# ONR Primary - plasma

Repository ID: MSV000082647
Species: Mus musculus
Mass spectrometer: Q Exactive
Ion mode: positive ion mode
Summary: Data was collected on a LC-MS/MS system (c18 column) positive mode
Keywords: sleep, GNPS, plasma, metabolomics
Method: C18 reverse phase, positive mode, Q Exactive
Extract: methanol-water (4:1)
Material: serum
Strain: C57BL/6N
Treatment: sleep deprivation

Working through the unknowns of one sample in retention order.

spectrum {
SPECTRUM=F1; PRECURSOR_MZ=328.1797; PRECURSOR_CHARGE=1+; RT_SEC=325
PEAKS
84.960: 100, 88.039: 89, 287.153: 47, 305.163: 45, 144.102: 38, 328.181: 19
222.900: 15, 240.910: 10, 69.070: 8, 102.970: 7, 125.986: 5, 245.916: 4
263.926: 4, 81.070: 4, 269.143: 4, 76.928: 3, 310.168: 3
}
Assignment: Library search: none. No confident formula. Fragments with one fitting formula: 144.102 C7H14NO2+, 88.039 C3H6NO2+, 69.070 C5H9+.

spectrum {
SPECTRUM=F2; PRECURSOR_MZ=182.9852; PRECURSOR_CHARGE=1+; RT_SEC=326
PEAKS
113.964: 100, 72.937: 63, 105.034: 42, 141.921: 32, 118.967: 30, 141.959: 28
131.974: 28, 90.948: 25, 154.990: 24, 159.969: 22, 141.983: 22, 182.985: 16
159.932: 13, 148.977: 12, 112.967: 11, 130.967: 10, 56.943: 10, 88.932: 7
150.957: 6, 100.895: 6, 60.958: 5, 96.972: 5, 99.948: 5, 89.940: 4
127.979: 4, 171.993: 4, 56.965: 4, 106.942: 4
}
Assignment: Reads as inorganic or metal-containing ion.

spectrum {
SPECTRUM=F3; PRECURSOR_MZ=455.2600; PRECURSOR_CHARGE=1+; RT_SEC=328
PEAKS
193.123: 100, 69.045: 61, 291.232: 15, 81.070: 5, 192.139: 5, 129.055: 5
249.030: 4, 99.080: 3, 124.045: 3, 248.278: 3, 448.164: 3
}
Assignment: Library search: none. No confident formula. Fragments with one fitting formula: 81.070 C6H9+, 69.045 C3H5N2+.

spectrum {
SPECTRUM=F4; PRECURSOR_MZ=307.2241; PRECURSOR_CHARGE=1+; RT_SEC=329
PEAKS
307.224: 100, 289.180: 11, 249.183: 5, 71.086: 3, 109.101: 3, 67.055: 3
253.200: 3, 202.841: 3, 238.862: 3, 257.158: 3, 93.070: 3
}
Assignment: Tentative composition C17H32NaO3+. A better scan would help confirm this.

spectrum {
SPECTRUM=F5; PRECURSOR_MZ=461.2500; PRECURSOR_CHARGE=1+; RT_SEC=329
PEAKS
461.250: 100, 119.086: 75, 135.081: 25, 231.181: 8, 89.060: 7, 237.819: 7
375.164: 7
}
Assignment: Tentative composition C24H38NaO7+. Another ion of the same compound would help confirm this.
Peak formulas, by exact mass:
119.086 C9H11+
135.081 C9H11O+
461.250 precursor

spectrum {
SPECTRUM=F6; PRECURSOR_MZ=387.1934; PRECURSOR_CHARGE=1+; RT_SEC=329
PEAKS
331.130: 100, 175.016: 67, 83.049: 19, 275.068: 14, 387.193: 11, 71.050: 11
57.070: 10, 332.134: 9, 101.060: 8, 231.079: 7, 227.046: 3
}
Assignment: Tentative composition C21H27N2O5+.

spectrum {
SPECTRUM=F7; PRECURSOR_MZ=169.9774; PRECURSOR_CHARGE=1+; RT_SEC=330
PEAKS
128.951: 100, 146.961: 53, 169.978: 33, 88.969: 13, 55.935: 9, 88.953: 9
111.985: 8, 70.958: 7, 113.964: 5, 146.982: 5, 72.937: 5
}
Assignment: Reads as inorganic or metal-containing ion.

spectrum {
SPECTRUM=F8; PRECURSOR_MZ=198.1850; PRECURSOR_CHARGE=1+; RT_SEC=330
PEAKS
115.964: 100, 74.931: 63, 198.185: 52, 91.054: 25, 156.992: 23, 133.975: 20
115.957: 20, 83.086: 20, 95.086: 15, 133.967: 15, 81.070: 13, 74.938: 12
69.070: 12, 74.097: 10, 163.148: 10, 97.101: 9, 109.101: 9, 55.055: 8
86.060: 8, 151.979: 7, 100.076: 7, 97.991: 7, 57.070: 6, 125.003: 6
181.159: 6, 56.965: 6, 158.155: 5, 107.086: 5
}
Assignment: Tentative composition C12H24NO+. Some main peaks are unassigned, so the spectrum may be mixed.

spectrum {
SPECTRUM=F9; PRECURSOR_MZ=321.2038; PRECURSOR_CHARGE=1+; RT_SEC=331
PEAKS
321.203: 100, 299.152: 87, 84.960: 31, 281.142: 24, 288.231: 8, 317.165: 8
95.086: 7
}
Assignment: Tentative composition C17H30NaO4+. Another ion of the same compound would help confirm this.

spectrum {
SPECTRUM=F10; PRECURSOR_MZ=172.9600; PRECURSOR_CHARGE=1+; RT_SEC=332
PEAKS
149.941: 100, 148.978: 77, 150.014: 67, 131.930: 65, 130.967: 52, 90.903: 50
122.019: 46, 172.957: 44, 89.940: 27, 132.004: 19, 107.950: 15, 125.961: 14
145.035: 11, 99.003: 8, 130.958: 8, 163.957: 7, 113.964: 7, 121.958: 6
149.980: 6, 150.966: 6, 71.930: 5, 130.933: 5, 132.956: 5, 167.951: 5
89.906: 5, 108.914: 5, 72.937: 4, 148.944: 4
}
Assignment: Reads as inorganic or metal-containing ion.

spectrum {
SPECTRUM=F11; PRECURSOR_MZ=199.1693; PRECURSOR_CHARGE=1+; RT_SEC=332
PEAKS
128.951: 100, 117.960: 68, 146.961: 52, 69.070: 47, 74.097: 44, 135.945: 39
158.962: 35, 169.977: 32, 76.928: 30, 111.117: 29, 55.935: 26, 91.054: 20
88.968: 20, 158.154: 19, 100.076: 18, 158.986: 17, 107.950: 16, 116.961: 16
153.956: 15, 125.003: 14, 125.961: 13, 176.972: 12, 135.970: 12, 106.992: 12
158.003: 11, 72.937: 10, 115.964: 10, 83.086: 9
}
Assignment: Tentative composition C12H23O2+. Some main peaks are unassigned, so the spectrum may be mixed.

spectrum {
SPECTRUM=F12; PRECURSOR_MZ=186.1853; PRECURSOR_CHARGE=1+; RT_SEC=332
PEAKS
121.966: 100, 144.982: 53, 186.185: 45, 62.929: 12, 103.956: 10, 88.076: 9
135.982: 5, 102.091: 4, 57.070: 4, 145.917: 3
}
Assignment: Composition C11H24NO+; not identified further. A better scan would help confirm this. Some main peaks are unassigned, so the spectrum may be mixed.

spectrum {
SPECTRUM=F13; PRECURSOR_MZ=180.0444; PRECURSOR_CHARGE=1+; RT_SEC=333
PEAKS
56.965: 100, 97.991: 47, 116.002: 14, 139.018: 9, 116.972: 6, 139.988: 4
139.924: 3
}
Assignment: Likely calcium adduct ion: CaC6H10N3O+.

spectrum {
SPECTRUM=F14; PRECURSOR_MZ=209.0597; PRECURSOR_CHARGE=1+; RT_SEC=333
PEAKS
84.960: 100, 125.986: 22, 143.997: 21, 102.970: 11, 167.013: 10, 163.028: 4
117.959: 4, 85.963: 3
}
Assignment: Likely calcium adduct ion: CaC8H13N2O2+.

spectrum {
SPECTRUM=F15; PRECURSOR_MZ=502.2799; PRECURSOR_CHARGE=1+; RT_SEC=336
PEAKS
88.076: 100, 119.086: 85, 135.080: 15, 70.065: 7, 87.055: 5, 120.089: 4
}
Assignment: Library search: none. No confident formula. Fragments with one fitting formula: 135.080 C9H11O+, 119.086 C9H11+, 88.076 C4H10NO+, 87.055 C3H7N2O+, 70.065 C4H8N+.

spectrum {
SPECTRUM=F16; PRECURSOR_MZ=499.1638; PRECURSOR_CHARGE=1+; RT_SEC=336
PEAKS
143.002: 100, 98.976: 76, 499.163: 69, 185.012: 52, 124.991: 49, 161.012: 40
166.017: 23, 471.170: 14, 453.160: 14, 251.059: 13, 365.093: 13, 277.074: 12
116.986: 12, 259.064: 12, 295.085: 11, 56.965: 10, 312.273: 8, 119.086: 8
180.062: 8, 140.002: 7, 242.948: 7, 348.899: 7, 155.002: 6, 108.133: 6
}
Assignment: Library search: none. No confident formula. Neutral losses: CO to 471.170, CH2O2 to 453.160. Fragments with one fitting formula: 119.086 C9H11+.

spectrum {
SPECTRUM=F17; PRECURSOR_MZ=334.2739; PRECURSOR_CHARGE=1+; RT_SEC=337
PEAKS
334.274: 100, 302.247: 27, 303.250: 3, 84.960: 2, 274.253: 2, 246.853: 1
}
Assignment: C21H36NO2+; most likely C21H35NO2 as [M+H]+. No structure assigned.
Peak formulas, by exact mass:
274.253 C19H32N+
302.247 C20H32NO+
334.274 precursor

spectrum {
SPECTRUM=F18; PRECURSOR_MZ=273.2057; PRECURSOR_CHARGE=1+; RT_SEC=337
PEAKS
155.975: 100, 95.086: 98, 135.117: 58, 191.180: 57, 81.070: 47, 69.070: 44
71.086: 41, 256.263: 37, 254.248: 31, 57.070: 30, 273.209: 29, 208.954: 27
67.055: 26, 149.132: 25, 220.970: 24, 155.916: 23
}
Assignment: Tentative composition C15H29O4+.
Peak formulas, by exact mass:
57.070 C4H9+
67.055 C5H7+
69.070 C5H9+
71.086 C5H11+
81.070 C6H9+
95.086 C7H11+
135.117 C10H15+
149.132 C11H17+
191.180 C14H23+
273.209 precursor

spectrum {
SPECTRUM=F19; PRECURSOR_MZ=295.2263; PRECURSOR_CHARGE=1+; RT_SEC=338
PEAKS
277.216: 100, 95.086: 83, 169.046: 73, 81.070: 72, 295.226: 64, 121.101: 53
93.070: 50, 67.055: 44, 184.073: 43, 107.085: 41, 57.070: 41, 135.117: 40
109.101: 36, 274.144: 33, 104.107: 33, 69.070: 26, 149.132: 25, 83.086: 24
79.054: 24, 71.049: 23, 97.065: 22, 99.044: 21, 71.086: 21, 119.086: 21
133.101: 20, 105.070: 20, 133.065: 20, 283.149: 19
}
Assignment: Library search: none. No confident formula. Neutral losses: H2O to 277.216. Fragments with one fitting formula: 149.132 C11H17+, 135.117 C10H15+, 133.101 C10H13+, 121.101 C9H13+, 119.086 C9H11+, 109.101 C8H13+, 107.085 C8H11+, 105.070 C8H9+, 104.107 C5H14NO+, 99.044 C5H7O2+, 97.065 C6H9O+, 95.086 C7H11+, 93.070 C7H9+, 83.086 C6H11+, 81.070 C6H9+, 79.054 C6H7+, 71.086 C5H11+, 71.049 C4H7O+, 69.070 C5H9+, 67.055 C5H7+, 57.070 C4H9+. Commonly read as 104.107 (choline), though other structures fit.
